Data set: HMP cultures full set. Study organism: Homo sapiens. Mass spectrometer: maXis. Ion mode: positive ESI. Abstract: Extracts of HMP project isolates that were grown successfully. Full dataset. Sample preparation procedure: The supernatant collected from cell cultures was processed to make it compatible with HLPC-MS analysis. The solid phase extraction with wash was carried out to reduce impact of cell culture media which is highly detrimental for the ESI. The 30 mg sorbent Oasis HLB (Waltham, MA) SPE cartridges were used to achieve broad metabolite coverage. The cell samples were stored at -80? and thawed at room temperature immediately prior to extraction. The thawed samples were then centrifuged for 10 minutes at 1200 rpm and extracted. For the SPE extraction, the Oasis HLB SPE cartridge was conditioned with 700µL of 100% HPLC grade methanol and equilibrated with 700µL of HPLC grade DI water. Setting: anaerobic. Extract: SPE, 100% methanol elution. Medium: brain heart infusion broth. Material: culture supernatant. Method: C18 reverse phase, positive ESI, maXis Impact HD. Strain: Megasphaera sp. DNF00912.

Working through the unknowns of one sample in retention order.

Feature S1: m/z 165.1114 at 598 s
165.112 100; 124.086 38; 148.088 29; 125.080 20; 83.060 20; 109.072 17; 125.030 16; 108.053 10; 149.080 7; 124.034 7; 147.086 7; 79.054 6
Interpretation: Best ion formula, uncertain: C6H14N4Na+. This spectrum alone may not be enough to confirm it.
Assigned peaks: m/z 83.060 C4H7N2+ (C2H7N2Na lost); m/z 108.053 C3H7N3Na+ (C3H7N lost); m/z 109.072 C4H10N2Na+ (C2H4N2 lost); m/z 124.086 C6H10N3+ (H4NNa lost); m/z 149.080 C5H10N4Na+ (CH4 lost); m/z 165.112 C6H14N4Na+ (precursor)

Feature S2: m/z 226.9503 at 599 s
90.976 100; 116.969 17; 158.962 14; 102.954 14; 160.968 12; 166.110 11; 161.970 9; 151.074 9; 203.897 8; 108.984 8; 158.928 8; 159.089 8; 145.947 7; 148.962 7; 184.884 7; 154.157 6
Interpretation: Probably not a sample metabolite as such: salt cluster ion, C3H3O6Na4+. A better scan would help confirm this.

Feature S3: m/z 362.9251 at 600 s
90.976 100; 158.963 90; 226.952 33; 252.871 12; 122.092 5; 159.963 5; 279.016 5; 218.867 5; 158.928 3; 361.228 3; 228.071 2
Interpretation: Probably not a sample metabolite as such: salt cluster ion, C5H5O10Na6+.
